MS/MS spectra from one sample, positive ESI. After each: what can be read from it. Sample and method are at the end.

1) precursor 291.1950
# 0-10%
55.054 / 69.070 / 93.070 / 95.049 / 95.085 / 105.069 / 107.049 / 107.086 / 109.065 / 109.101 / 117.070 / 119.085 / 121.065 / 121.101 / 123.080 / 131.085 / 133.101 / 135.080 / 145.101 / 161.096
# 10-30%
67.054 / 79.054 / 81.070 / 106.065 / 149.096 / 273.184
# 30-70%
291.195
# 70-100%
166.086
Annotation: Composition C18H27O3+; not identified further. Possibly formed in the source. Much of the strong signal is not assigned to this ion. tR 5.0 min.

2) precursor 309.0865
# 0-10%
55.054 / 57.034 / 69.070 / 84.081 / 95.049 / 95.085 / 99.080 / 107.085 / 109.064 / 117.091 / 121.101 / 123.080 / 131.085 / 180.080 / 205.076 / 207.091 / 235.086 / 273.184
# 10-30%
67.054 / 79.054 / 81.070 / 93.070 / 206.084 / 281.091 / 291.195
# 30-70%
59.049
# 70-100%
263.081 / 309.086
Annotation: [M+H]+ of C17H12N2O4, probably Flazin, O=C(O)c1cc2c([nH]c3ccccc32)c(-c2ccc(CO)o2)n1. Class: Harmala alkaloids. (p = 0.71). tR 5.0 min.
Peaks:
57.034 C3H5O+
67.054 C5H7+
79.054 C6H7+
95.049 C6H7O+
180.080 C13H10N+
205.076 C14H9N2+
206.084 C14H10N2+•
207.091 C14H11N2+
235.086 C15H11N2O+ loss of C2H2O3
263.081 C16H11N2O2+ loss of CH2O2
281.091 C16H13N2O3+ loss of CO
309.086 C17H13N2O4+ (precursor)
Possible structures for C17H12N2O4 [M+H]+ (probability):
Flazin, O=C(O)c1cc2c([nH]c3ccccc32)c(-c2ccc(CO)o2)n1, p=0.71
none of these, p=0.29

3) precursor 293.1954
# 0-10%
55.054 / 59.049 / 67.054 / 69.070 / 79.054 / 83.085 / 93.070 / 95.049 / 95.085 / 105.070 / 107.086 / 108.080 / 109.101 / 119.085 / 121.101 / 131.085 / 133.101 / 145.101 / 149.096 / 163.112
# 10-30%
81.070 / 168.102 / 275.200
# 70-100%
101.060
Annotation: Best ion formula, uncertain: C14H29O6+. (p = 0.87). tR 5.3 min.
Peaks:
55.054 C4H7+
59.049 C3H7O+
67.054 C5H7+
69.070 C5H9+
79.054 C6H7+
81.070 C6H9+
93.070 C7H9+
95.085 C7H11+
101.060 C5H9O2+
105.070 C8H9+
107.086 C8H11+
109.101 C8H13+
145.101 C11H13+

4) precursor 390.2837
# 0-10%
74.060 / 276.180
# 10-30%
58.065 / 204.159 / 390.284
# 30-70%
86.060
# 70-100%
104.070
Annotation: Best ion formula, uncertain: C20H40NO6+. This scan alone may not settle the call. (p = 0.70). tR 4.9 min.
Peaks:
58.065 C3H8N+
86.060 C4H8NO+
104.070 C4H10NO2+
204.159 C10H22NO3+
276.180 C13H26NO5+
390.284 C20H40NO6+ (precursor)

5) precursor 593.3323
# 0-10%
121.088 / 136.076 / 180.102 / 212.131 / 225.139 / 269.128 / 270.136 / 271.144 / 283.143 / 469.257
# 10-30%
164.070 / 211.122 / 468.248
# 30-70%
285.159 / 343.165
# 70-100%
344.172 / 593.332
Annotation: Likely formula C33H44N4O6 ([M+H]+, ion C33H45N4O6+). Class: Tetrapyrroles and derivatives. (p = 0.74). tR 4.9 min.
Peaks:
136.076 C8H10NO+
164.070 C9H10NO2+
180.102 C10H14NO2+
211.122 C14H15N2+
225.139 C15H17N2+
269.128 C16H17N2O2+
271.144 C16H19N2O2+
285.159 C17H21N2O2+
343.165 C19H23N2O4+
344.172 C19H24N2O4+•
468.248 C26H34N3O5+
593.332 C33H45N4O6+ (precursor)
Possible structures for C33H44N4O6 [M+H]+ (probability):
CCC1=C(C)C(CC2=NC(=Cc3[nH]c(CC4NC(=O)C(C)C4CC)c(C)c3CCC(=O)O)C(CCC(=O)O)=C2C)NC1=O (in silico), p=0.17
none of these, p=0.83

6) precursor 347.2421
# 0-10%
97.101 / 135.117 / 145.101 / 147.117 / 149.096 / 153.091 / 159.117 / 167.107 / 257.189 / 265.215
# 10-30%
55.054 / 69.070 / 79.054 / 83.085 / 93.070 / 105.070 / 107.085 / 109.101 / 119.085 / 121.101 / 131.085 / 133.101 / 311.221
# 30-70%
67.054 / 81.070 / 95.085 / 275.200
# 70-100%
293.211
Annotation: Likely formula C18H34O6 ([M+H]+, ion C18H35O6+). Class: Fatty Acyls. (p = 0.98). tR 5.3 min.
Peaks:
55.054 C4H7+
67.054 C5H7+
69.070 C5H9+
79.054 C6H7+
81.070 C6H9+
83.085 C6H11+
93.070 C7H9+
95.085 C7H11+
97.101 C7H13+
105.070 C8H9+
107.085 C8H11+
109.101 C8H13+
119.085 C9H11+
121.101 C9H13+
131.085 C10H11+
133.101 C10H13+
135.117 C10H15+
145.101 C11H13+
147.117 C11H15+
149.096 C10H13O+
153.091 C9H13O2+
159.117 C12H15+
167.107 C10H15O2+
257.189 C18H25O+ loss of H10O5
265.215 C17H29O2+ loss of CH6O4
275.200 C18H27O2+ loss of H8O4
293.211 C18H29O3+ loss of 3 H2O
311.221 C18H31O4+ loss of 2 H2O
Possible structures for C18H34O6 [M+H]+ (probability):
Phloionic acid, O=C(O)CCCCCCCC(O)C(O)CCCCCCCC(=O)O, p=0.30
none of these, p=0.70

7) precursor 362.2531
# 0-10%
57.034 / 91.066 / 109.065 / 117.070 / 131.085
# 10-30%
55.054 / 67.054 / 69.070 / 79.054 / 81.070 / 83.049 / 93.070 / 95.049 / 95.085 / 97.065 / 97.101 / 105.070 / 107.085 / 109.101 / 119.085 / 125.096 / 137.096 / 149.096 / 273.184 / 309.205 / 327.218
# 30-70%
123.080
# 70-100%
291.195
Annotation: Tentatively delta14-9-PhytoF, CCC(O)C=CC(O)C1CC(O)C(CCCCCCCC(=O)O)O1 or a related isomer (C18H32O6, [M+NH4]+). (p = 0.52). tR 4.9 min.
Peaks:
55.054 C4H7+
57.034 C3H5O+
67.054 C5H7+
69.070 C5H9+
79.054 C6H7+
81.070 C6H9+
83.049 C5H7O+
93.070 C7H9+
95.049 C6H7O+
95.085 C7H11+
97.065 C6H9O+
97.101 C7H13+
105.070 C8H9+
107.085 C8H11+
109.065 C7H9O+
109.101 C8H13+
117.070 C9H9+
119.085 C9H11+
123.080 C8H11O+
125.096 C8H13O+
131.085 C10H11+
137.096 C9H13O+
149.096 C10H13O+
273.184 C18H25O2+ loss of H11NO4
291.195 C18H27O3+ loss of H9NO3
309.205 C18H29O4+ loss of 2 H2O + NH3
Possible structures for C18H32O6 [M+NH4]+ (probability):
delta14-10-PhytoF, CCC(O)C=CC1OC(C(O)CCCCCCCC(=O)O)CC1O, p=0.12
delta14-9-PhytoF, CCC(O)C=CC(O)C1CC(O)C(CCCCCCCC(=O)O)O1, p=0.06
FA 18:2+4O, CCC(O)C1CC(O)C(C=CC(O)CCCCCCCC(=O)O)O1, p=0.06
delta10-13-PhytoF, CCC1OC(C(O)C=CC(O)CCCCCCCC(=O)O)CC1O, p=0.05
none of these, p=0.71

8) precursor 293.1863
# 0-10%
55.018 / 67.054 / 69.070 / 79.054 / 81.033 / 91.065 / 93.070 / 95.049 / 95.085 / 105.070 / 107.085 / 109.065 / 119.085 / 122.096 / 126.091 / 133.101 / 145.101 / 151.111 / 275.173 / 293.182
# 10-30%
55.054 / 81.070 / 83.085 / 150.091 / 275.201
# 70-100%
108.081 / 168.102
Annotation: Best ion formula, uncertain: C16H25N2O3+. This scan alone may not settle the call. (p = 0.89). tR 5.1 min.
Peaks:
55.018 C3H3O+
55.054 C4H7+
67.054 C5H7+
79.054 C6H7+
81.070 C6H9+
83.085 C6H11+
93.070 C7H9+
95.085 C7H11+
105.070 C8H9+
107.085 C8H11+
108.081 C7H10N+
119.085 C9H11+
122.096 C8H12N+
126.091 C7H12NO+
145.101 C11H13+
150.091 C9H12NO+
151.111 C10H15O+
168.102 C9H14NO2+
293.182 C16H25N2O3+ (precursor)

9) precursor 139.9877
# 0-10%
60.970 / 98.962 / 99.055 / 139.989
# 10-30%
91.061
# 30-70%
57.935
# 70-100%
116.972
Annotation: Likely inorganic or metal-containing ion. This scan alone may not settle the call. (p = 0.78). tR 5.1 min.

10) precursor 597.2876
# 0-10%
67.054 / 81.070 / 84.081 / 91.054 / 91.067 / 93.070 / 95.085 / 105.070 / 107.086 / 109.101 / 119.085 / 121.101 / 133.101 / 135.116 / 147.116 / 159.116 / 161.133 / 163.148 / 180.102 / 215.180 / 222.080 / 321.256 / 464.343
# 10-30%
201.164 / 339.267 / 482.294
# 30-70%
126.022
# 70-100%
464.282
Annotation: Composition C26H49N2O9S2+; not identified further. tR 5.3 min.

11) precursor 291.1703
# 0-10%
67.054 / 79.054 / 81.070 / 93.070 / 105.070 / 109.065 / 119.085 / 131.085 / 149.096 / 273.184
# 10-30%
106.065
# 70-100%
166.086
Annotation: Best ion formula, uncertain: C16H23N2O3+. This spectrum alone may not be enough to confirm it. (p = 0.71). tR 5.0 min.
Peaks:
79.054 C6H7+
93.070 C7H9+
106.065 C7H8N+
166.086 C9H12NO2+

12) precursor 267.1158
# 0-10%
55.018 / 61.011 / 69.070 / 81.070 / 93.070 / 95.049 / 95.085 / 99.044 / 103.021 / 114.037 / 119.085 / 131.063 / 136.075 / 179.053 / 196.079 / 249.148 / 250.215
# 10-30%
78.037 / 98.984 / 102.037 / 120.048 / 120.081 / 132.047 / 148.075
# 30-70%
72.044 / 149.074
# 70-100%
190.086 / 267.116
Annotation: [M+H]+ of C13H18N2O2S, probably 3-[(2-phenylacetyl)amino]-N-(2-sulfanylethyl)propanamide, O=C(CCNC(=O)Cc1ccccc1)NCCS. (p = 0.72). tR 5.1 min.
Peaks:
55.018 C3H3O+
61.011 C2H5S+
69.070 C5H9+
72.044 C3H6NO+
78.037 C2H8NS+
81.070 C6H9+
93.070 C7H9+
99.044 C5H7O2+
102.037 C4H8NS+
114.037 C5H8NS+
119.085 C9H11+
120.048 C4H10NOS+
120.081 C8H10N+
131.063 C5H11N2S+
132.047 C5H10NOS+
136.075 C8H10NO+
148.075 C9H10NO+
149.074 C5H13N2OS+
190.086 C11H12NO2+ loss of C2H7NS
196.079 C10H14NOS+ loss of C3H5NO
267.116 C13H19N2O2S+ (precursor)
Possible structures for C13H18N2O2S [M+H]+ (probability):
3-[(2-phenylacetyl)amino]-N-(2-sulfanylethyl)propanamide, O=C(CCNC(=O)Cc1ccccc1)NCCS, p=0.72
none of these, p=0.28

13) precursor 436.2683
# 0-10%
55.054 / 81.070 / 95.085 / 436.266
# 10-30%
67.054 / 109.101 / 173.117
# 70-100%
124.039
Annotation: Best ion formula, uncertain: C24H38NO6+. This spectrum alone may not be enough to confirm it. (p = 0.63). tR 5.1 min.
Peaks:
67.054 C5H7+
81.070 C6H9+
95.085 C7H11+
109.101 C8H13+
173.117 C9H17O3+
436.266 C24H38NO6+ (precursor)

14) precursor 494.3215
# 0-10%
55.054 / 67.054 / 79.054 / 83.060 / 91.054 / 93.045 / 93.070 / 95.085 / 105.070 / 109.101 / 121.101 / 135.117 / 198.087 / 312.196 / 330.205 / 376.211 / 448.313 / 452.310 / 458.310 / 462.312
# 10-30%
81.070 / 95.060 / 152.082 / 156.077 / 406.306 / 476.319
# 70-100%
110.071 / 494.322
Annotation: Tentative formulas, best first: C26H44N3O6+ (82% of fragment height). Top candidate: [M+H]+ of C26H43N3O6. Under C26H44N3O6+: fragment formulas: 452.310 C24H42N3O5+, 406.306 C23H40N3O3+, 376.211 C21H30NO5+, 330.205 C20H28NO3+, 198.087 C8H12N3O3+, 156.077 C6H10N3O2+, 152.082 C7H10N3O+, 135.117 C10H15+, 121.101 C9H13+, 110.071 C5H8N3+, 109.101 C8H13+, 105.070 C8H9+, 95.085 C7H11+, 95.060 C5H7N2+, 93.070 C7H9+, 93.045 C5H5N2+, 91.054 C7H7+, 83.060 C4H7N2+, 81.070 C6H9+, 79.054 C6H7+, 67.054 C5H7+, 55.054 C4H7+. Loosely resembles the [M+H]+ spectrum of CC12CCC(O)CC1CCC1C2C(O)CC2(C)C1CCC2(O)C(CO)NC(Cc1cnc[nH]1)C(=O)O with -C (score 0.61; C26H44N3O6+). tR 5.3 min.

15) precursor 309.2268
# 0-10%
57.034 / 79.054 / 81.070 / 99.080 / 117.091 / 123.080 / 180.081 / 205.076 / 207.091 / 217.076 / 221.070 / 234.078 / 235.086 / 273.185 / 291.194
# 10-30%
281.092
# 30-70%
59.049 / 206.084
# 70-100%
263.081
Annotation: Best ion formula, uncertain: C15H33O6+. Much of the strong signal is not assigned to this ion. tR 5.0 min.

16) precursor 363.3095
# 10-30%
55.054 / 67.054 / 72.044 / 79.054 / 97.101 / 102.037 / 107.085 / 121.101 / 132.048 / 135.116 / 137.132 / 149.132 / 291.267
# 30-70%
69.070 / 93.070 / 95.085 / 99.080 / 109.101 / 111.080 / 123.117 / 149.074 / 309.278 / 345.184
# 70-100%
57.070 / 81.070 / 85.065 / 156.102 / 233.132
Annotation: Best ion formula, uncertain: C20H43O5+. (p = 0.54). tR 5.1 min.
Peaks:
55.054 C4H7+
57.070 C4H9+
67.054 C5H7+
69.070 C5H9+
79.054 C6H7+
81.070 C6H9+
85.065 C5H9O+
93.070 C7H9+
95.085 C7H11+
97.101 C7H13+
99.080 C6H11O+
107.085 C8H11+
109.101 C8H13+
111.080 C7H11O+
121.101 C9H13+
123.117 C9H15+
135.116 C10H15+
137.132 C10H17+
149.132 C11H17+
291.267 C20H35O+ loss of H8O4
309.278 C20H37O2+ loss of 3 H2O

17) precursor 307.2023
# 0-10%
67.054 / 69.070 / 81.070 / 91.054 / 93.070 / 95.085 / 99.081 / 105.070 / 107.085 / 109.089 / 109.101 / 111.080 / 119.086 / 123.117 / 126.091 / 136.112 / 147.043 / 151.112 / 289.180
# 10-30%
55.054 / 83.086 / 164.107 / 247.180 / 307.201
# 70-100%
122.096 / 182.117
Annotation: Best ion formula, uncertain: C17H27N2O3+. (p = 0.51). tR 5.3 min.
Peaks:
55.054 C4H7+
69.070 C5H9+
81.070 C6H9+
83.086 C6H11+
93.070 C7H9+
95.085 C7H11+
105.070 C8H9+
109.101 C8H13+
111.080 C7H11O+
119.086 C9H11+
122.096 C8H12N+
126.091 C7H12NO+
136.112 C9H14N+
164.107 C10H14NO+
182.117 C10H16NO2+
247.180 C15H23N2O+ loss of C2H4O2
307.201 C17H27N2O3+ (precursor)

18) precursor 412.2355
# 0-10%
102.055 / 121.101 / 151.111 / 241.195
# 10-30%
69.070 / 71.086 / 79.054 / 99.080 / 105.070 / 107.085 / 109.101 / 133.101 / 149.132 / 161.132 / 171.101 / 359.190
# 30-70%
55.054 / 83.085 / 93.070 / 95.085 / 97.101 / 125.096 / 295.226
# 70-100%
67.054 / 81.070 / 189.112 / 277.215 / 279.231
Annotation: Likely formula C18H34O7S ([M+NH4]+, ion C18H38NO7S+). (p = 0.85). tR 5.0 min.
Peaks:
55.054 C4H7+
67.054 C5H7+
69.070 C5H9+
71.086 C5H11+
79.054 C6H7+
81.070 C6H9+
83.085 C6H11+
93.070 C7H9+
95.085 C7H11+
97.101 C7H13+
99.080 C6H11O+
105.070 C8H9+
107.085 C8H11+
109.101 C8H13+
121.101 C9H13+
125.096 C8H13O+
133.101 C10H13+
149.132 C11H17+
151.111 C10H15O+
161.132 C12H17+
171.101 C9H15O3+
189.112 C9H17O4+
359.190 C18H31O5S+ loss of 2 H2O + NH3

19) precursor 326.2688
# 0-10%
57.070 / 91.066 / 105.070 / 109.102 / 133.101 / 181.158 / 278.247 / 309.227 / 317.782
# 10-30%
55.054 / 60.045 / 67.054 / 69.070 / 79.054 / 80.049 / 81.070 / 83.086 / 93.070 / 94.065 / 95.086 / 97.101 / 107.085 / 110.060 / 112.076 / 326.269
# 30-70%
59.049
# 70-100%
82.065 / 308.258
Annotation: A weak lead: SPB 19:3;O3, C19H35NO3, [M+H]+. (p = 0.75). tR 5.0 min.
Peaks:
55.054 C4H7+
57.070 C4H9+
59.049 C3H7O+
60.045 C2H6NO+
67.054 C5H7+
69.070 C5H9+
79.054 C6H7+
80.049 C5H6N+
81.070 C6H9+
82.065 C5H8N+
83.086 C6H11+
93.070 C7H9+
94.065 C6H8N+
95.086 C7H11+
97.101 C7H13+
105.070 C8H9+
107.085 C8H11+
109.102 C8H13+
110.060 C6H8NO+
112.076 C6H10NO+
133.101 C10H13+
181.158 C12H21O+
278.247 C18H32NO+ loss of CH4O2
308.258 C19H34NO2+ loss of H2O
326.269 C19H36NO3+ (precursor)

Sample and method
Sample origin: Mus musculus
MS platform: Q Exactive
Preparation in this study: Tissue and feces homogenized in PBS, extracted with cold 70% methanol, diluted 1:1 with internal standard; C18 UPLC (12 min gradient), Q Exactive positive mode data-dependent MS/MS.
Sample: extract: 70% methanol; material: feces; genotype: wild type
Data set: BAAT knockout mouse metabolome
